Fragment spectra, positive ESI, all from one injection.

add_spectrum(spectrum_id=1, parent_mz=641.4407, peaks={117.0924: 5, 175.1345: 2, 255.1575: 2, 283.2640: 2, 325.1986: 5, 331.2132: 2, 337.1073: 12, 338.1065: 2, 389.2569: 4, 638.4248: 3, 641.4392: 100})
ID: Candidate ion formulas, none certain: C39H61O7+ 0.16. It comes off at 8.6 min.

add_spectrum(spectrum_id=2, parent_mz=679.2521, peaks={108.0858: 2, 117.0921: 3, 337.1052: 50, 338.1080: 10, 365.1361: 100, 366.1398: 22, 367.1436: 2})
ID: Candidate ion formulas, none certain: C40H39O10+ 0.12. It comes off at 9.0 min.

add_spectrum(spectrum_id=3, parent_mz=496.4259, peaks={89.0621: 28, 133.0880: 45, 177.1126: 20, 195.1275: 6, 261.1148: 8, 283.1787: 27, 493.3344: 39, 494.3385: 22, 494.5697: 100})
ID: Tentative composition C26H58NO7+. A better scan would help confirm this. Much of the strong signal is not assigned to this ion. It comes off at 8.0 min.

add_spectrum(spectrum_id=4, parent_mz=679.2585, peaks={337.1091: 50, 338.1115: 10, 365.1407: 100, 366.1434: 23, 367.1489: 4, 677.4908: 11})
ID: Candidate ion formulas, none certain: C33H43O15+ 0.30. It comes off at 8.0 min.

add_spectrum(spectrum_id=5, parent_mz=628.5052, peaks={89.0614: (74, "C4H9O2+"), 103.0781: 9, 133.0875: (100, "C6H13O3+"), 134.0904: 15, 177.1127: (36, "C8H17O4+"), 178.1207: 15, 221.1403: (13, "C10H21O5+"), 337.1117: 15, 407.0582: 20, 408.0655: 10, 415.2597: 41, 416.2586: 14, 625.0368: 11, 628.4966: (12, "C32H70NO10+ precursor")})
ID: C32H70NO10+; most likely C32H66O10 as [M+NH4]+. No structure assigned. A better scan would help confirm this. Estimated probability 0.72. It comes off at 8.0 min.
Possible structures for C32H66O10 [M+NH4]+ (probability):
CCCCCCCCCCCCCCOCCOCCOCCOCCOCCOCCOCCOCCOCCO, p=0.35
CCCCCCCCOCCOCCOCCOCCOCCOCCOCCOCCOCCOCCCCCC, p=0.04
CCCCCCCOCCOCCOCCOCCOCCOCCOCCOCCOCCOCCCCCCC, p=0.04
something else, p=0.57

add_spectrum(spectrum_id=6, parent_mz=628.5067, peaks={85.1009: (9, "C6H13+"), 87.0469: 8, 89.0621: 37, 133.0886: 100, 149.0605: (11, "C9H9O2+"), 165.0950: 7, 177.1150: 42, 337.1131: 15, 389.0540: 7, 407.0615: 11, 415.2579: (39, "C18H39O10+"), 416.2588: 8, 611.4775: (11, "C32H67O10+ (NH3 lost)"), 628.5101: 14})
ID: Tentative composition C32H70NO10+. A better scan would help confirm this. Estimated probability 0.71. It comes off at 8.0 min.

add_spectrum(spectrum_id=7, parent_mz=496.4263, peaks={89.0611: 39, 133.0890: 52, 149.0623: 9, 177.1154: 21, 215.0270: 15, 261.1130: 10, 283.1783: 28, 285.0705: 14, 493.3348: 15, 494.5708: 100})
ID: Tentative composition C26H58NO7+. A better scan would help confirm this. It comes off at 7.9 min.

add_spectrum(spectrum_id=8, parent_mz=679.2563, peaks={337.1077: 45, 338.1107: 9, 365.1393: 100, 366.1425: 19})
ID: Candidate ion formulas, none certain: C33H43O15+ 0.23. It comes off at 8.5 min.

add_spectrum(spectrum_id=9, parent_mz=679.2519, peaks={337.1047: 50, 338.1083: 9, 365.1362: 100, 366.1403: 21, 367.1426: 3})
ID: Candidate ion formulas, none certain: C40H39O10+ 0.17. It comes off at 9.0 min.

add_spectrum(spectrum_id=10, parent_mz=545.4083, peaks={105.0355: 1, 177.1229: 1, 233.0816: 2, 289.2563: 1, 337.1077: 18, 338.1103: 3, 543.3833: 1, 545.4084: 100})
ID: Tentative composition C28H58NaO8+. Another ion of the same compound would help confirm this. It comes off at 8.0 min.

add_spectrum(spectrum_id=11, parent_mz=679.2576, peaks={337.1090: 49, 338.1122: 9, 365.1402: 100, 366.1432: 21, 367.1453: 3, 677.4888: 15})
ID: Candidate ion formulas, none certain: C33H43O15+ 0.26; C31H44NaO15+ 0.09. It comes off at 8.0 min.

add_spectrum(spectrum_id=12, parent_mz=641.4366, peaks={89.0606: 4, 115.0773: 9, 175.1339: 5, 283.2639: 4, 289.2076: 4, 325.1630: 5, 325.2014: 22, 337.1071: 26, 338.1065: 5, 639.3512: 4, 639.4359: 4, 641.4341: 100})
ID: Fragments with one fitting formula: 115.0773 C6H11O2+, 89.0606 C4H9O2+. Candidate ion formulas, none certain: C32H66O10P+ 0.09. It comes off at 8.7 min.

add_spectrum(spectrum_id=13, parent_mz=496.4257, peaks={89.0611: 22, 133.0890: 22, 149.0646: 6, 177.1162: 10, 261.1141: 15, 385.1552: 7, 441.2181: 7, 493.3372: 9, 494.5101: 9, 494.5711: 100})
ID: Tentative composition C26H58NO7+. A better scan would help confirm this. It comes off at 8.1 min.

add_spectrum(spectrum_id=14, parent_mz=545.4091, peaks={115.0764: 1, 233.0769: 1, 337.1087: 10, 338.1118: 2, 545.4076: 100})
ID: Tentative composition C28H58NaO8+. Another ion of the same compound would help confirm this. It comes off at 8.1 min.

add_spectrum(spectrum_id=15, parent_mz=601.3171, peaks={179.0697: 14, 259.0371: 16, 315.0996: 40, 316.1029: 7, 365.1406: 5, 443.1873: 4, 471.1797: (10, "C20H33NaO9P+ (C8H18O lost)"), 499.2491: 12, 501.2643: 5, 527.2432: (18, "C24H41NaO9P+ (C4H10O lost)"), 528.2469: 4, 545.2552: (16, "C24H43NaO10P+ (C4H8 lost)"), 546.2574: 6, 601.3164: (100, "C28H51NaO10P+ precursor")})
ID: C28H51NaO10P+; most likely C28H51O10P as [M+Na]+. No structure assigned. A better scan would help confirm this. Estimated probability 0.77. It comes off at 8.3 min.

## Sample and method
Species: Homo sapiens
MS platform: maXis
Preparation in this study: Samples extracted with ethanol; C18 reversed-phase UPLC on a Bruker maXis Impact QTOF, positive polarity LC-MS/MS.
Sample metadata: method: C18 RP-UPLC maXis Impact positive mode; material: oral cavity swab; clinical group: healthy late preterm infant
Keywords: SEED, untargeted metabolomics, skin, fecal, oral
